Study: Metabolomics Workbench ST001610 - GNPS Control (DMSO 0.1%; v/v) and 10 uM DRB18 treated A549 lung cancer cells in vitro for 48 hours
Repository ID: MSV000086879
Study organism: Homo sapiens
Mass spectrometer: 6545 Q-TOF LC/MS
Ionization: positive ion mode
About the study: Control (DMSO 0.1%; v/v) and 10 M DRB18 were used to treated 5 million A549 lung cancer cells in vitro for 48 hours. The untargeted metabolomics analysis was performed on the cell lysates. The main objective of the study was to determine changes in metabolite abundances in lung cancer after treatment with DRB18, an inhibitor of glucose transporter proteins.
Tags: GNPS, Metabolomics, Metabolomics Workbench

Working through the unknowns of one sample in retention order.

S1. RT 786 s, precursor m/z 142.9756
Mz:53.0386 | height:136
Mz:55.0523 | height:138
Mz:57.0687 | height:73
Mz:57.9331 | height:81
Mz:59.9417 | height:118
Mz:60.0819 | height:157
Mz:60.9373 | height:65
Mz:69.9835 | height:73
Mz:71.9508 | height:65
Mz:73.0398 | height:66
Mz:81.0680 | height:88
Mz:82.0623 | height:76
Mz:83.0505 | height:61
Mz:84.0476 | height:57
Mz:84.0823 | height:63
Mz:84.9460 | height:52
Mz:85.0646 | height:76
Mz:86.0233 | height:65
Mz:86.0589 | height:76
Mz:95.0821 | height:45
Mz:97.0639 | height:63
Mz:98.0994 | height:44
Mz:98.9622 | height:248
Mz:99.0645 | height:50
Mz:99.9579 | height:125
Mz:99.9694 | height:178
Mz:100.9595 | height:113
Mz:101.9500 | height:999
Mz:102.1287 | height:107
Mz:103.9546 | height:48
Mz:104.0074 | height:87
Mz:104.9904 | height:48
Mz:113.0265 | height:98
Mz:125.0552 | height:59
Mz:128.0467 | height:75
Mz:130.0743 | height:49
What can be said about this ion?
Mass differences fit HNCO to 99.9694.

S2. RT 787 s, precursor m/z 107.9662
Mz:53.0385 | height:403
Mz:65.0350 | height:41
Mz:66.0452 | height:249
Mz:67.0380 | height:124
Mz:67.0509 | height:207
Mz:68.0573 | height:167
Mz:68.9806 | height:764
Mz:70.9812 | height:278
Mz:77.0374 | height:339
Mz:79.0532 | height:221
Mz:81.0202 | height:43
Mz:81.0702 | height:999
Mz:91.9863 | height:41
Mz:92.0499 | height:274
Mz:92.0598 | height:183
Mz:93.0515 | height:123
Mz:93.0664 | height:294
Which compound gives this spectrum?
No confident match or formula.

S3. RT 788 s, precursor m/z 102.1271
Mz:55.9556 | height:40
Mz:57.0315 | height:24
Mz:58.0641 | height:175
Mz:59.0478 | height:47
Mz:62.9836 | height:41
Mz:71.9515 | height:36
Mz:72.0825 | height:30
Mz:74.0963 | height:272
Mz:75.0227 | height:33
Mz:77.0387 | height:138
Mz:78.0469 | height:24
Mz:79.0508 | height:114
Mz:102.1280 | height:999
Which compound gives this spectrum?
Likely formula C6H15N ([M+H]+, ion C6H16N+).

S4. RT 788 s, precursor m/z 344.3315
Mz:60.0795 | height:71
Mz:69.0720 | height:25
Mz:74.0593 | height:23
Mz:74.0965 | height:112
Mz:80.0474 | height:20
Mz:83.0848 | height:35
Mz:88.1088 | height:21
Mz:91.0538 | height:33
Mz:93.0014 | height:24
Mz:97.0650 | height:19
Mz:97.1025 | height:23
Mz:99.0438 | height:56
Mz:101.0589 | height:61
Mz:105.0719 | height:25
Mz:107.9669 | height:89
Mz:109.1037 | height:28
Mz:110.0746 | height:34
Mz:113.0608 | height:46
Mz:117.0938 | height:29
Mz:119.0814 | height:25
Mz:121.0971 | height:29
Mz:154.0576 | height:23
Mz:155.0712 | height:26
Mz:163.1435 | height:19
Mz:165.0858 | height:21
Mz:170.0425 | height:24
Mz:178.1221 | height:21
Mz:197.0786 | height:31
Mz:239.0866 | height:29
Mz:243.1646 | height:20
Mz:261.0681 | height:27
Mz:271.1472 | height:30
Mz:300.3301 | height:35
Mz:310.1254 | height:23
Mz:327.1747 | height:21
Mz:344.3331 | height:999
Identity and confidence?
By mass alone: 119.0814 C4H11N2O2+, 97.0650 C6H9O+, 91.0538 C7H7+, 83.0848 C6H11+, 74.0965 C4H12N+, 74.0593 C3H8NO+. Commonly read as 91.0538 (benzyl or tropylium), though other structures fit.

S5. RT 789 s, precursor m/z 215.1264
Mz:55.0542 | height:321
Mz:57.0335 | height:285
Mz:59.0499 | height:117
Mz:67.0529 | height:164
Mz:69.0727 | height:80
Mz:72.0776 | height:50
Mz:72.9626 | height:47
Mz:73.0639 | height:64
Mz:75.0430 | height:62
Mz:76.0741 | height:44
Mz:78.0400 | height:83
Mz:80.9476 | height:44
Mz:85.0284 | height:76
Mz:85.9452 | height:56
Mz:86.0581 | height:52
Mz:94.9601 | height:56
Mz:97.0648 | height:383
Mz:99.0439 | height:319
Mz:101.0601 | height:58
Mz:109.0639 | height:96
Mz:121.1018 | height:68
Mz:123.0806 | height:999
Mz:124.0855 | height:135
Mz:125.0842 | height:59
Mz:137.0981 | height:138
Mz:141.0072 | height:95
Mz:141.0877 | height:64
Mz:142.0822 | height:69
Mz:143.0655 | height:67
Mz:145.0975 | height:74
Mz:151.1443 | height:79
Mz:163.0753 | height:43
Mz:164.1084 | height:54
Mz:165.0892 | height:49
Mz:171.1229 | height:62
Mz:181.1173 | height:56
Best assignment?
By mass alone: 123.0806 C8H11O+, 101.0601 C5H9O2+, 85.0284 C4H5O2+, 75.0430 C3H7O2+, 59.0499 C3H7O+, 57.0335 C3H5O+, 55.0542 C4H7+.

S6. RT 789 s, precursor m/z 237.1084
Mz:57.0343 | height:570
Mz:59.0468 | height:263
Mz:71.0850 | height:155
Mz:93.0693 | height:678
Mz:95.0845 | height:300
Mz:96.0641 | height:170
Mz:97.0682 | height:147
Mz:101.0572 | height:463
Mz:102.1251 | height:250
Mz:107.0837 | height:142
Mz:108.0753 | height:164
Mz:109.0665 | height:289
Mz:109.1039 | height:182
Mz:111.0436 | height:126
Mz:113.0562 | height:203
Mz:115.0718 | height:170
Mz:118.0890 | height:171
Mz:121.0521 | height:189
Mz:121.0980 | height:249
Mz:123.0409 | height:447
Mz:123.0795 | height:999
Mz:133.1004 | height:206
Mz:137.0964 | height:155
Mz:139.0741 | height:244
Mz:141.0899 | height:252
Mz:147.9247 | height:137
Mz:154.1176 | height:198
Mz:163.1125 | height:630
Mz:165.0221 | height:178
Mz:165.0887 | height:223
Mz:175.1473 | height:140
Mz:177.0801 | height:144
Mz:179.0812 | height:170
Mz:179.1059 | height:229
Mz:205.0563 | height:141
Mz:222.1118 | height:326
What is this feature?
By mass alone: 137.0964 C9H13O+, 93.0693 C7H9+, 71.0850 C5H11+, 57.0343 C3H5O+.

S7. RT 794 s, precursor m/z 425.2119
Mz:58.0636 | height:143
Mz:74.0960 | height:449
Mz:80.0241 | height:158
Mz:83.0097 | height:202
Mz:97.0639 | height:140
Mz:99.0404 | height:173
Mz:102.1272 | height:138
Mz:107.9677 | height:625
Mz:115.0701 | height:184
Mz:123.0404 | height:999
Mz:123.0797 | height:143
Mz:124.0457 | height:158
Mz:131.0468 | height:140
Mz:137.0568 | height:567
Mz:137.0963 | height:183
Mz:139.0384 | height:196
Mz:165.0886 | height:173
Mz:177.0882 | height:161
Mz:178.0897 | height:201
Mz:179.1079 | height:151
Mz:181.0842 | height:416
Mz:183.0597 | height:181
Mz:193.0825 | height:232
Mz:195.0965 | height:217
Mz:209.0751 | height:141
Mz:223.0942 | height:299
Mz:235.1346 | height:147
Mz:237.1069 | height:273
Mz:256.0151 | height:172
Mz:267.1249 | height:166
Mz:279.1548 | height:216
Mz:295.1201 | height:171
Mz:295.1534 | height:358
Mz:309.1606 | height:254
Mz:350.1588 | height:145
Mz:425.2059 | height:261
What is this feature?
By mass alone: 137.0963 C9H13O+, 102.1272 C6H16N+, 74.0960 C4H12N+.

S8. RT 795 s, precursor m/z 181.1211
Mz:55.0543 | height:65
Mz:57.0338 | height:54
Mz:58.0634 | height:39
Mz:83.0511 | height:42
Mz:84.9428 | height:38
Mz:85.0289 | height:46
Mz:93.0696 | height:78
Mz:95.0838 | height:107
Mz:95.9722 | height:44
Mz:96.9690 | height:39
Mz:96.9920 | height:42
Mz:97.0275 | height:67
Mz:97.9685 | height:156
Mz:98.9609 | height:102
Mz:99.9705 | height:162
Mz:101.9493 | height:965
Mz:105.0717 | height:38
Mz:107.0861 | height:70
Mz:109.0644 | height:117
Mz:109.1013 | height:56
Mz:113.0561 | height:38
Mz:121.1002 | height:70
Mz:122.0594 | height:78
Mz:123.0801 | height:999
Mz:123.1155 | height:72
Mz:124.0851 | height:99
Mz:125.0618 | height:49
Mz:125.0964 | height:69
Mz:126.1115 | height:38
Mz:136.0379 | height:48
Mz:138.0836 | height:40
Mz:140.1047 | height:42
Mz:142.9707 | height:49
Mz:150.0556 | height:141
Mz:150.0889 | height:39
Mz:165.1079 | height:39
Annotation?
Ion formula probably C9H18NaO2+. Much of the strong signal is not assigned to this ion.

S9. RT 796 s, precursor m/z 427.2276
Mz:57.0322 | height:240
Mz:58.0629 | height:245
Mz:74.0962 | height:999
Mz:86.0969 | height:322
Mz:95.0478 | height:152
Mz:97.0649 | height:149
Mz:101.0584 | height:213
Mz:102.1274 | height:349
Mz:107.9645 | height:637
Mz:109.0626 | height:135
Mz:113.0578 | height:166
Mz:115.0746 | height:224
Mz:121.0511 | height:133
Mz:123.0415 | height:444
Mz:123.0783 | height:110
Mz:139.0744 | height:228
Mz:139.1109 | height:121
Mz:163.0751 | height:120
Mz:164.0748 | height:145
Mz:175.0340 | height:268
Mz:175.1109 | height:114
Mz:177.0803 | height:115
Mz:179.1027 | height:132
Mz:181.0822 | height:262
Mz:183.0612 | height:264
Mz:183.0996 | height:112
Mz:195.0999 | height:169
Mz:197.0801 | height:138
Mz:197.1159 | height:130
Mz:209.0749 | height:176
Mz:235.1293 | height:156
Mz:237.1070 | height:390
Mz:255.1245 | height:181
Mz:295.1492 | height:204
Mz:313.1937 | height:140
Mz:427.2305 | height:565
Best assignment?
By mass alone: 102.1274 C6H16N+, 97.0649 C6H9O+, 86.0969 C5H12N+, 74.0962 C4H12N+. Commonly read as 86.0969 (leucine or isoleucine immonium), though other structures fit.

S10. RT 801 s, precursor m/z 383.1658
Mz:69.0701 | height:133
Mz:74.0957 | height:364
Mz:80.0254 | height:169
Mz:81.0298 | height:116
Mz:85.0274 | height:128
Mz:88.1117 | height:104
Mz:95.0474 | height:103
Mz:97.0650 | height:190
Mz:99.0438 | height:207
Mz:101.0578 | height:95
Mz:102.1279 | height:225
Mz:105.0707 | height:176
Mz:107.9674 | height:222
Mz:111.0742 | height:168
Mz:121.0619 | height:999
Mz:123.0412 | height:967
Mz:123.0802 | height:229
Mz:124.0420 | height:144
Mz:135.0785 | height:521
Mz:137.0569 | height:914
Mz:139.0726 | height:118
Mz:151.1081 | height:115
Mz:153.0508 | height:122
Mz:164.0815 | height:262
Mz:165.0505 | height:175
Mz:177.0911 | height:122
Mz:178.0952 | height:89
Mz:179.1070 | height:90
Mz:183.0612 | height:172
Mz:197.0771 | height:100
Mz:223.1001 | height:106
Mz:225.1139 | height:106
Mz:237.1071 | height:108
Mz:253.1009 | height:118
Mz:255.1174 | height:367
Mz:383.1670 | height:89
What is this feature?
Mass differences fit C6H10O4 to 237.1071. By mass alone: 105.0707 C8H9+, 102.1279 C6H16N+, 97.0650 C6H9O+, 88.1117 C5H14N+, 74.0957 C4H12N+, 69.0701 C5H9+.

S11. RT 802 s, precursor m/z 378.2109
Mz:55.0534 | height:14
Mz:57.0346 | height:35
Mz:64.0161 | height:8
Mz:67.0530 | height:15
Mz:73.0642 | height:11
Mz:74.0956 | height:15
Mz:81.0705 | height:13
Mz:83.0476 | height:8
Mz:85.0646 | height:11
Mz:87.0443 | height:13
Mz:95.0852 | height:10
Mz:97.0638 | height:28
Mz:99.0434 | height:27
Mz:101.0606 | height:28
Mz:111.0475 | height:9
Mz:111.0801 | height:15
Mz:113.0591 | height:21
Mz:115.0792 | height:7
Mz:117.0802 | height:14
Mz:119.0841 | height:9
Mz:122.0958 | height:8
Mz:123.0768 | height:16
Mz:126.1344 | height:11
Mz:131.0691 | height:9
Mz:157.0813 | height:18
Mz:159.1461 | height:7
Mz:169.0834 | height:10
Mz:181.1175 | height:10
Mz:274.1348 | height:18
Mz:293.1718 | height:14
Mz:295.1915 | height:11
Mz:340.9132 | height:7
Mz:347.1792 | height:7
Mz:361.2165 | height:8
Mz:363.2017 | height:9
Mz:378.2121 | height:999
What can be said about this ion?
Ion formula probably C17H32NO8+. A better scan would help confirm this.

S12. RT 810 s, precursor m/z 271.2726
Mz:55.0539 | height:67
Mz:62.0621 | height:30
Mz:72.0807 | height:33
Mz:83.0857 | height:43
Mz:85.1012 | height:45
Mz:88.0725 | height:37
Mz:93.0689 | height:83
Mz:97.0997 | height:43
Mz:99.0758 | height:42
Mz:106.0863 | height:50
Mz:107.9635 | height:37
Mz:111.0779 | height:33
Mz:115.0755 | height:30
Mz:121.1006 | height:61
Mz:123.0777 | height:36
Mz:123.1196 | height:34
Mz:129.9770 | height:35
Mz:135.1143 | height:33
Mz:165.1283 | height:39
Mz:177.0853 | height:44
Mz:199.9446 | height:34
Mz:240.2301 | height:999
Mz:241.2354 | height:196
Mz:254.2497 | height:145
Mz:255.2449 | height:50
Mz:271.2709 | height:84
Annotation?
Mass differences fit CH5N to 240.2301. By mass alone: 55.0539 C4H7+.

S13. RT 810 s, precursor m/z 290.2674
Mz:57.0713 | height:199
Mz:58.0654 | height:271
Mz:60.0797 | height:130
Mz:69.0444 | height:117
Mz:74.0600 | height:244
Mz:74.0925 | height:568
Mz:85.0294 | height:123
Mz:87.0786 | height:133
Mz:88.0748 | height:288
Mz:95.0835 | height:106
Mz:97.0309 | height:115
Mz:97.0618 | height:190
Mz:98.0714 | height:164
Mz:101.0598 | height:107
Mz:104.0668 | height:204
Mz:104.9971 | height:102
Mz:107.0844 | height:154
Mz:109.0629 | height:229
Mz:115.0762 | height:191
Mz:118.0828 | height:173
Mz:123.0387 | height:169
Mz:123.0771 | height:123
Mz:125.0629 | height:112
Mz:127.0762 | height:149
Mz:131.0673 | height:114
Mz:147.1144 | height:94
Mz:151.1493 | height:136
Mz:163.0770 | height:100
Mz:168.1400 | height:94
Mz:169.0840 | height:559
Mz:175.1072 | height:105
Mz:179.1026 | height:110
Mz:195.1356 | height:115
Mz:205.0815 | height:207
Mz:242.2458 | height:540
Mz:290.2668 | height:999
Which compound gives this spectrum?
By mass alone: 88.0748 C4H10NO+, 74.0600 C3H8NO+, 69.0444 C3H5N2+, 60.0797 C3H10N+, 58.0654 C3H8N+.

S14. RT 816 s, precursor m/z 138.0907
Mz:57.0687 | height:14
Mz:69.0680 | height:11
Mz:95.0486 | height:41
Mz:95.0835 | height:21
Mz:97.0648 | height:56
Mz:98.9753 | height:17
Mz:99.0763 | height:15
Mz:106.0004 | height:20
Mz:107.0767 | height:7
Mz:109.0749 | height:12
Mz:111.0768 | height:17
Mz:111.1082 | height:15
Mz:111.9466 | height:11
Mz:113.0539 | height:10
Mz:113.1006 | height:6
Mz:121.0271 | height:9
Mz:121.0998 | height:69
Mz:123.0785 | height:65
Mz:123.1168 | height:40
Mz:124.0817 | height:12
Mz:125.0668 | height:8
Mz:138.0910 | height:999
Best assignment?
Mass differences fit HNCO to 95.0835.

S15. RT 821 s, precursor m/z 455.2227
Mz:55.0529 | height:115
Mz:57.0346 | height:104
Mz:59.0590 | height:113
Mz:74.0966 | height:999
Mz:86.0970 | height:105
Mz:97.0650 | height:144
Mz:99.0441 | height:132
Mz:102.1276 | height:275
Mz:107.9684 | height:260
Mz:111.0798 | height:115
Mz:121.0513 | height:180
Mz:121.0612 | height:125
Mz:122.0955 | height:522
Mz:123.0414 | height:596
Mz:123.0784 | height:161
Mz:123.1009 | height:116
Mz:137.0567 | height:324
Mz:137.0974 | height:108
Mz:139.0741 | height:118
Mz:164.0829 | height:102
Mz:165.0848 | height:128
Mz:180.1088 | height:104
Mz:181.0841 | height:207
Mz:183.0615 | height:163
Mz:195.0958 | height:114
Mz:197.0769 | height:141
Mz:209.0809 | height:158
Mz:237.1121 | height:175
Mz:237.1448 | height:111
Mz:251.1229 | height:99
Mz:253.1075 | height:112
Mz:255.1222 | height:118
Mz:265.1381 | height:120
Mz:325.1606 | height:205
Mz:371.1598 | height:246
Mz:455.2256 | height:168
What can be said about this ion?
By mass alone: 122.0955 C8H12N+, 102.1276 C6H16N+, 97.0650 C6H9O+, 86.0970 C5H12N+, 74.0966 C4H12N+.

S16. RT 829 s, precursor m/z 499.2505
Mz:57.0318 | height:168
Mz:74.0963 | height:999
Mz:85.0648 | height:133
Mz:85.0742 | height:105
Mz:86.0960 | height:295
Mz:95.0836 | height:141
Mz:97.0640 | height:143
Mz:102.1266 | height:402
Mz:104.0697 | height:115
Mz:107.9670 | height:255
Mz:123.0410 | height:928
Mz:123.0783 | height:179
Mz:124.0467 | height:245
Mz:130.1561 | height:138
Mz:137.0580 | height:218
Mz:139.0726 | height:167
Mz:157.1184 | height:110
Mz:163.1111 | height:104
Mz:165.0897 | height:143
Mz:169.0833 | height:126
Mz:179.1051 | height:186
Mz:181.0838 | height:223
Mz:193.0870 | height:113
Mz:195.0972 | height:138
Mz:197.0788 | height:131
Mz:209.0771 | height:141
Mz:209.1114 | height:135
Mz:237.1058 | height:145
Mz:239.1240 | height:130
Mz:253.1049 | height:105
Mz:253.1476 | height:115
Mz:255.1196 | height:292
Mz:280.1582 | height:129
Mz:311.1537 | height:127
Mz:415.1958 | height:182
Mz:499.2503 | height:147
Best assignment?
By mass alone: 104.0697 C4H10NO2+, 102.1266 C6H16N+, 86.0960 C5H12N+, 74.0963 C4H12N+. Commonly read as 86.0960 (leucine or isoleucine immonium), though other structures fit.
